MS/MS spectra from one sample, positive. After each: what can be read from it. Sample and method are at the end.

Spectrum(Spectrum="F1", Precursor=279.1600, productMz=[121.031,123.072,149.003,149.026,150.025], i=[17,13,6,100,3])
Likely formula C16H22O4 ([M+H]+, ion C16H23O4+). Much of the strong signal is not assigned to this ion. Retention 1.3 min. Energy setting: 20.

Spectrum(Spectrum="F2", Precursor=518.3269, productMz=[103.876,104.109,125.002,184.053,184.076,185.074,205.248,426.901,485.337,500.285,500.307,518.324], i=[4,52,37,8,100,8,8,6,6,3,9,49], ion=["","","","","C12H10NO+","","","","","","","precursor"])
A weak lead: LPC 18:3, C26H48NO7P, [M+H]+. This scan alone may not settle the call. Retention 1.4 min. Energy setting: 20.

Spectrum(Spectrum="F3", Precursor=542.3224, productMz=[104.102,104.111,105.110,123.111,146.981,147.121,284.306,318.268,337.279,359.253,359.268,483.174,483.245,483.274,483.334,484.225,484.251,484.288,542.323], i=[73,100,15,4,31,5,3,3,9,3,3,4,89,89,3,8,15,4,27], ion=["","","","","C2H5NaO4P+","","","","","","","","C23H41NaO7P+ (loss of C3H9N)","","","","","","precursor"])
Composition C26H50NNaO7P+; not identified further. Class: Glycerophospholipids. This ion alone may not settle the call. Retention 1.7 min. Energy setting: 20.

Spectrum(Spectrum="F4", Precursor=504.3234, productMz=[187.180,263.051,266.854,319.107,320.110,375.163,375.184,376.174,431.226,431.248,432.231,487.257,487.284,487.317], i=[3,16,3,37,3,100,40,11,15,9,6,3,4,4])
Tentative composition C29H47NO4P+. This scan alone may not settle the call. Retention 1.9 min. Energy setting: 20.

Spectrum(Spectrum="F5", Precursor=518.3213, productMz=[104.106,137.130,146.970,146.983,184.052,184.073,245.240,246.230,263.234,264.234,313.273,314.273,315.288,459.237,459.261,460.238,460.260,518.317], i=[100,3,9,17,3,61,3,3,4,7,14,4,3,53,26,10,9,11], ion=["C5H14NO+","","","","","","","","C16H32NaO+","C17H30NO+","C19H37O3+","","","","","","","precursor"])
Likely the lipid PC O-16:0 (C24H50NO7P, [M+Na]+). This ion alone may not settle the call. Retention 1.9 min. Energy setting: 20.

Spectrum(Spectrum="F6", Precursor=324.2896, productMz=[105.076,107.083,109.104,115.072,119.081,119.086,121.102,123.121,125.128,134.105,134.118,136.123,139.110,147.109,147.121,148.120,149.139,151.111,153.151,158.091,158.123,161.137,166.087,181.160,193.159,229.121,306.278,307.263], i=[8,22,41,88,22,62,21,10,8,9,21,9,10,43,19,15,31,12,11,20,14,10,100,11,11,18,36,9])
Tentative composition C20H38NO2+. Much of the strong signal is not assigned to this ion. Retention 2.1 min. Energy setting: 20.

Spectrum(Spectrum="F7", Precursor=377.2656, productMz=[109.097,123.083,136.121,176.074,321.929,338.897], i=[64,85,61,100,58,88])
Composition C21H38NaO4+; not identified further. This ion alone may not settle the call. Retention 2.3 min. Energy setting: 20.

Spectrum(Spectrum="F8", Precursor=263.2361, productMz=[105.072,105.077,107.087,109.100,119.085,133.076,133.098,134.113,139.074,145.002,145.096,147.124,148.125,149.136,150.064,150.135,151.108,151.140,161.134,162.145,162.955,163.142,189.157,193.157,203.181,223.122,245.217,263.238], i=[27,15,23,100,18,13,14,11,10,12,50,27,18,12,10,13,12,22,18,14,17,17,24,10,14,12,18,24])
Tentative composition C18H31O+. Much of the strong signal is not assigned to this ion. Retention 2.3 min. Energy setting: 20.

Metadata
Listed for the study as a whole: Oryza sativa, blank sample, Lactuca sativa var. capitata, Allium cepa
Mass spectrometer: Waters Xevo G2 Q-Tof
This injection: cultivar: Nanbu komugi; tissue: Endosperm; organism: Triticum aestivum
Project: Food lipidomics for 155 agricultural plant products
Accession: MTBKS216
